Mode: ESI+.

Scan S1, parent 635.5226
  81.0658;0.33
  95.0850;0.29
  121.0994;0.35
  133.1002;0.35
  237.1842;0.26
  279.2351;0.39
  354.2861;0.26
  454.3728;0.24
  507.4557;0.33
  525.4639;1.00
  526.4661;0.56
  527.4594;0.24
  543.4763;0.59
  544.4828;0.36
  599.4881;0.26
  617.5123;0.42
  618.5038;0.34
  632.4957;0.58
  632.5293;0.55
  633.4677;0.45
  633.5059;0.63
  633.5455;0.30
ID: Best ion formula, uncertain: C39H71O6+. This scan alone may not settle the call. Eluted at 12.5 min.

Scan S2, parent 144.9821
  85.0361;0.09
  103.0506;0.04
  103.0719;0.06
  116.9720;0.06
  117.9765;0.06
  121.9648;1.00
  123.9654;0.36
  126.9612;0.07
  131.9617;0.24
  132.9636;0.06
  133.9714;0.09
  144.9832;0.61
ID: Likely inorganic or metal-containing ion. (p = 0.80). Eluted at 12.5 min.

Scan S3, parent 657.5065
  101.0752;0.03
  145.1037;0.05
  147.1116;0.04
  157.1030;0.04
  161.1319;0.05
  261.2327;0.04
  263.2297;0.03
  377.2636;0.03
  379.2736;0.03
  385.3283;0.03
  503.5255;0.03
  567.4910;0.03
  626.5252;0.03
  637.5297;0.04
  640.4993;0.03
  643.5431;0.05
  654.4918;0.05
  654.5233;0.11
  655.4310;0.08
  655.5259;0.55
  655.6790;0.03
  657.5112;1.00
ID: Best ion formula, uncertain: C39H70NaO6+. This scan alone may not settle the call. Eluted at 12.6 min.

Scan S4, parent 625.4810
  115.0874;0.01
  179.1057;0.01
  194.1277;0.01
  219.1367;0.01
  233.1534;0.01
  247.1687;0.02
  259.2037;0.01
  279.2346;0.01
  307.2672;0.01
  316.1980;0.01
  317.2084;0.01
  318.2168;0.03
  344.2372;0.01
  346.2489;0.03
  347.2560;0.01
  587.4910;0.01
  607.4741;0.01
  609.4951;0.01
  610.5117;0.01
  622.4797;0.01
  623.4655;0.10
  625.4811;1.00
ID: Best ion formula, uncertain: C40H65O5+. This scan alone may not settle the call. Eluted at 12.6 min.

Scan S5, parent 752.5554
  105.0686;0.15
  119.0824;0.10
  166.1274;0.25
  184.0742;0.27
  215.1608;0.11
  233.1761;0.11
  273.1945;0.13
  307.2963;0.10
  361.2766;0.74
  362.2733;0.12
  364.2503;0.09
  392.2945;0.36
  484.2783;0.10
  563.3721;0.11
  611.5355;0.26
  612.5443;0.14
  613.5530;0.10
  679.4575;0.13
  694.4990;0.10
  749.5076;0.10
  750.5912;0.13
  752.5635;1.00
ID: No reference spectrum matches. No formula scored well. Neutral losses: C2H8NO4P to 611.5355. Eluted at 12.6 min.

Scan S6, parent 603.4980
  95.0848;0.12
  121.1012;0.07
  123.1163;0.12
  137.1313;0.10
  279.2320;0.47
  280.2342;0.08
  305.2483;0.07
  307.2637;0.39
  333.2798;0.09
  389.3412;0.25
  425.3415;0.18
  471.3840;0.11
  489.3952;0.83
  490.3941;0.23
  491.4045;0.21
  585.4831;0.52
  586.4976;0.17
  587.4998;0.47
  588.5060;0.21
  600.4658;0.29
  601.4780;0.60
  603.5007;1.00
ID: Composition C38H67O5+; not identified further. This scan alone may not settle the call. Eluted at 12.6 min.

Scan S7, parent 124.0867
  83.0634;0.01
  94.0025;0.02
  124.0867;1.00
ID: Composition C6H10N3+; not identified further. This scan alone may not settle the call. Eluted at 12.7 min.

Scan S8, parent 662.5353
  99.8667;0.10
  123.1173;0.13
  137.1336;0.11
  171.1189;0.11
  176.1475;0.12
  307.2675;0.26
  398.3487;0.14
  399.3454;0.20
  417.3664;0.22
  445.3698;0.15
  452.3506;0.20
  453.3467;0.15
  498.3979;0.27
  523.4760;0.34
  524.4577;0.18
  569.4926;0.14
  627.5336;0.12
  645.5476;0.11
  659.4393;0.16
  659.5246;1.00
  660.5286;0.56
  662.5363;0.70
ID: Best ion formula, uncertain: C40H72NO6+. This scan alone may not settle the call. Eluted at 12.7 min.

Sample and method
Source: Mus musculus
MS platform: maXis
Preparation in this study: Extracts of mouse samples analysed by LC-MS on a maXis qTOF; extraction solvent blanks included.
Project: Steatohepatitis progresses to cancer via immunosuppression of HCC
